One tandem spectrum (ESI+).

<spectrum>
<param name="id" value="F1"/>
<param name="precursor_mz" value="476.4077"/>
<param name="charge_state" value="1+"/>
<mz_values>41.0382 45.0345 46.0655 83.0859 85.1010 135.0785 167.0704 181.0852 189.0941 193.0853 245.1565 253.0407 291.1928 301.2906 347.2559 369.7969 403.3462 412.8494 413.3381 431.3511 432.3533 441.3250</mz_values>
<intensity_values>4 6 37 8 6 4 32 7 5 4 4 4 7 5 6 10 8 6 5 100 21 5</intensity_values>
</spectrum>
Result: Neutral losses: C2H7N to 431.3511. Small ions: 85.1010 C6H13+, 83.0859 C6H11+, 46.0655 C2H8N+, 45.0345 C2H5O+. Formula candidates: C30H54NO3+ (67% of fragment height). tR 12.7 min.

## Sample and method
Species: Homo sapiens
Mass spectrometer: 6545 Q-TOF LC/MS
This injection: method: reversed-phase LC; dose: 5 uL injection
Title: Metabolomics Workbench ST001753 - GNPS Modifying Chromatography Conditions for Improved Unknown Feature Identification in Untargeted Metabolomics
